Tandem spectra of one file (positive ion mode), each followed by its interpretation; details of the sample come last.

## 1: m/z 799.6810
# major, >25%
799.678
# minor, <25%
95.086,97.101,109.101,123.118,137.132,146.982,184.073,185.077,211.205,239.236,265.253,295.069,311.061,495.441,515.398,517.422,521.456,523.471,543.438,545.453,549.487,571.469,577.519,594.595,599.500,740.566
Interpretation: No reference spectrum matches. No confident formula. Fragments with one fitting formula: 109.101 C8H13+, 95.086 C7H11+. Eluted at 69.0 min.

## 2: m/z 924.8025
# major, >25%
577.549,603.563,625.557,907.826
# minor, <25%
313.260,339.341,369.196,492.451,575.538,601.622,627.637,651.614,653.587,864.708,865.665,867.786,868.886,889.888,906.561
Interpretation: Ion formula probably C59H106NO6+. Much of the strong signal is not assigned to this ion. Eluted at 69.8 min.

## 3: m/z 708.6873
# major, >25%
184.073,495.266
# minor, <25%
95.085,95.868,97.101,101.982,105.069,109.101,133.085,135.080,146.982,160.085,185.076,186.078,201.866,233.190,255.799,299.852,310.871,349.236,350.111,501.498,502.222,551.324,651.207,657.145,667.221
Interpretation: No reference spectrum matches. No confident formula. Fragments with one fitting formula: 135.080 C9H11O+, 109.101 C8H13+, 105.069 C8H9+, 97.101 C7H13+, 95.085 C7H11+. Eluted at 67.6 min.

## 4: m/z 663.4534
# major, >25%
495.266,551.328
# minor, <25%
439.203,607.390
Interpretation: Likely Tris(2,4-di-tert-butylphenyl)phosphate, CC(C)(C)c1ccc(OP(=O)(Oc2ccc(C(C)(C)C)cc2C(C)(C)C)Oc2ccc(C(C)(C)C)cc2C(C)(C)C)c(C(C)(C)C)c1 (C42H63O4P, [M+H]+). Likely class: Organic phosphoric acids and derivatives. Eluted at 68.9 min.
Assigned peaks: 607.390 C38H56O4P+ | 551.328 C34H48O4P+ | 495.266 C30H40O4P+ | 439.203 C26H32O4P+
Chance of each structure for C42H63O4P [M+H]+: 80% Tris(2,4-di-tert-butylphenyl)phosphate, CC(C)(C)c1ccc(OP(=O)(Oc2ccc(C(C)(C)C)cc2C(C)(C)C)Oc2ccc(C(C)(C)C)cc2C(C)(C)C)c(C(C)(C)C)c1 | 4% tris(3,5-ditert-butylphenyl) phosphate, CC(C)(C)c1cc(OP(=O)(Oc2cc(C(C)(C)C)cc(C(C)(C)C)c2)Oc2cc(C(C)(C)C)cc(C(C)(C)C)c2)cc(C(C)(C)C)c1 | 16% none of these

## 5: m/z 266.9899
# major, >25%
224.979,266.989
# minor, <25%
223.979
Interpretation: Likely inorganic or metal-containing ion. Eluted at 68.4 min.

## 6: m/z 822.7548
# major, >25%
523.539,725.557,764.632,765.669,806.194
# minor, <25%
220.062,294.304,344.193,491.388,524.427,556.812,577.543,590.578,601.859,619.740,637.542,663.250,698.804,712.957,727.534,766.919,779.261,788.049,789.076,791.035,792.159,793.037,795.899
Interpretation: Ion formula probably C51H100NO6+. Much of the strong signal is not assigned to this ion. Eluted at 69.8 min.

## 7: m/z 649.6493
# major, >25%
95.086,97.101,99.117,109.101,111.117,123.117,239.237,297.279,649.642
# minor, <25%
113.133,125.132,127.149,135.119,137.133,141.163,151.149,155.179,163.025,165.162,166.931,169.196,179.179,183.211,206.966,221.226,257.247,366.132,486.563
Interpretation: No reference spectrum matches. Formula candidates: C43H85O3+ (score 0.86, explains 94%). Top candidate: [M+H]+ of C43H84O3. Under C43H85O3+: peaks explained: 297.279 C19H37O2+, 257.247 C16H33O2+, 239.237 C16H31O+, 221.226 C16H29+, 179.179 C13H23+, 169.196 C12H25+, 155.179 C11H23+, 151.149 C11H19+, 141.163 C10H21+, 137.133 C10H17+, 127.149 C9H19+, 125.132 C9H17+, 123.117 C9H15+, 113.133 C8H17+, 111.117 C8H15+, 109.101 C8H13+, 99.117 C7H15+, 97.101 C7H13+, 95.086 C7H11+. Eluted at 68.7 min.

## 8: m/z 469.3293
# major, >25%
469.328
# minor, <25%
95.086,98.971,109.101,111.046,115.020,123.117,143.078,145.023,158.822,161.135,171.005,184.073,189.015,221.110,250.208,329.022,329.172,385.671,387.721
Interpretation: Likely formula C28H46O4 ([M+Na]+, ion C28H46NaO4+). Likely class: Benzene and substituted derivatives. Eluted at 68.2 min.
Assigned peaks: 469.328 C28H46NaO4+ precursor | 329.172 C18H26NaO4+ | 184.073 C9H12O4+• | 123.117 C9H15+ | 109.101 C8H13+ | 95.086 C7H11+
Chance of each structure for C28H46O4 [M+Na]+: 6% bis(5-methyl-2-propan-2-ylhexyl) benzene-1,2-dicarboxylate, CC(C)CCC(COC(=O)c1ccccc1C(=O)OCC(CCC(C)C)C(C)C)C(C)C | 6% Didecyl phthalate, CCCCCCCCCCOC(=O)c1ccccc1C(=O)OCCCCCCCCCC | 6% bis(2-propylheptyl) benzene-1,2-dicarboxylate, CCCCCC(CCC)COC(=O)c1ccccc1C(=O)OCC(CCC)CCCCC | 5% CCCC(C)CCCCCOC(=O)c1ccccc1C(=O)OCCCCCCCC(C)C | 77% none of these

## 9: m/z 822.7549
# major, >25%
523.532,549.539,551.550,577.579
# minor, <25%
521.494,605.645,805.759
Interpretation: The ion is C51H100NO6+. Likely class: Glycerolipids. This scan alone may not settle the call. Eluted at 70.0 min.
Assigned peaks: 521.494 C34H65O3+

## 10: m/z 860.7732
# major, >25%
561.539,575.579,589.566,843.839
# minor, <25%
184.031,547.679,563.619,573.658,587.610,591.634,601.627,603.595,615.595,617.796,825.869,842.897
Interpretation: The ion is C54H102NO6+. This scan alone may not settle the call. Eluted at 69.6 min.

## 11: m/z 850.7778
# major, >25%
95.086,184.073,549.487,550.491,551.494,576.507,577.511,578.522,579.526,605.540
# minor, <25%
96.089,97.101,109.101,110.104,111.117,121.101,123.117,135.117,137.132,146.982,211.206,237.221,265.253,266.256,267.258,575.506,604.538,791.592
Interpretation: The ion is C53H102NO6+. The selected precursor is its M+2 isotope peak. Eluted at 69.9 min.

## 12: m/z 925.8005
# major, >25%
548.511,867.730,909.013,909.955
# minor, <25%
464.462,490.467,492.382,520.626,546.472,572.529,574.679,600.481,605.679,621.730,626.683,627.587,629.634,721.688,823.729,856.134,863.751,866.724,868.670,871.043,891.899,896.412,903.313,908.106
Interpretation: Ion formula probably C59H106NO6+. The selected precursor is its M+1 isotope peak. Eluted at 69.8 min.

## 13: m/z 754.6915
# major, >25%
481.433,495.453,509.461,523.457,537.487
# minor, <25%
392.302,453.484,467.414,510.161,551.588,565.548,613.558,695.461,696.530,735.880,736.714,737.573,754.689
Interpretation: The ion is C46H92NO6+. Eluted at 68.3 min.

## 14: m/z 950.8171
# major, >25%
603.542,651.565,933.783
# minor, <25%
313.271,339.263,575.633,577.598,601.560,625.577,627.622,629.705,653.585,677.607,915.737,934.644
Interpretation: The ion is C61H108NO6+. This scan alone may not settle the call. Eluted at 70.0 min.

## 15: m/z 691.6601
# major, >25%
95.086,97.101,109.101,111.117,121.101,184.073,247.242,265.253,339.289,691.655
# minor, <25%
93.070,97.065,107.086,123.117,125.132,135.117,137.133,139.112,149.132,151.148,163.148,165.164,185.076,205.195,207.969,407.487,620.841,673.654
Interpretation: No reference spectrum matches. Formula candidates: C45H87O4+ (score 0.85, explains 95%). Top candidate: [M+H]+ of C45H86O4. Under C45H87O4+: peaks explained: 339.289 C21H39O3+, 265.253 C18H33O+, 247.242 C18H31+, 205.195 C15H25+, 163.148 C12H19+, 151.148 C11H19+, 149.132 C11H17+, 139.112 C9H15O+, 137.133 C10H17+, 135.117 C10H15+, 125.132 C9H17+, 123.117 C9H15+, 121.101 C9H13+, 111.117 C8H15+, 109.101 C8H13+, 107.086 C8H11+, 97.101 C7H13+, 97.065 C6H9O+, 95.086 C7H11+. Eluted at 67.5 min.

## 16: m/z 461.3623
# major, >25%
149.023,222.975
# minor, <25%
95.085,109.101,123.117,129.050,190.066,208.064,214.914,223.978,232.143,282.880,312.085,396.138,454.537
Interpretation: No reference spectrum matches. Formula candidates: C29H49O4+ (score 0.49, explains 39%). Fragments with one fitting formula: 123.117 C9H15+, 109.101 C8H13+, 95.085 C7H11+. Eluted at 69.4 min.

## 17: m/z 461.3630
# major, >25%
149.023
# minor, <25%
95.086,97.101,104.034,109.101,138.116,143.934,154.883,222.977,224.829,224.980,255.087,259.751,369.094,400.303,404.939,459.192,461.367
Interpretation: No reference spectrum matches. Formula candidates: C29H49O4+ (score 0.30, explains 38%). Fragments with one fitting formula: 109.101 C8H13+, 97.101 C7H13+, 95.086 C7H11+. Eluted at 68.1 min.

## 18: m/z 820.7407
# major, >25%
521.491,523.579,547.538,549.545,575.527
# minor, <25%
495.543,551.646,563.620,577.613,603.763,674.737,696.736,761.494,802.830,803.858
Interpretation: Ion formula probably C51H98NO6+. Eluted at 69.3 min.

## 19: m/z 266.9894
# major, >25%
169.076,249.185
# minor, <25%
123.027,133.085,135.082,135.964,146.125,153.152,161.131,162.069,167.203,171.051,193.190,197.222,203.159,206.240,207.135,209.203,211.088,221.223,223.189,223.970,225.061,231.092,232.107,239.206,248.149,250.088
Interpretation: Likely inorganic or metal-containing ion. This scan alone may not settle the call. Eluted at 69.4 min.

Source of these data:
Source: Homo sapiens
MS platform: LTQ Orbitrap Velos
Study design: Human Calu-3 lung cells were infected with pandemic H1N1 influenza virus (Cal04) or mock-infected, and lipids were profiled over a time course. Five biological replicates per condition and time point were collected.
Strain: Calu-3
Treatment: mock infection
Time: 0 h
Extract: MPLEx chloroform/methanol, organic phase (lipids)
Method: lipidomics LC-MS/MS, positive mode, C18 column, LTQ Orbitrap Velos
Material: cultured lung cells, lipid extract
Project: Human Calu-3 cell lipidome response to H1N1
Tags: omics, lipidomics, H7N9
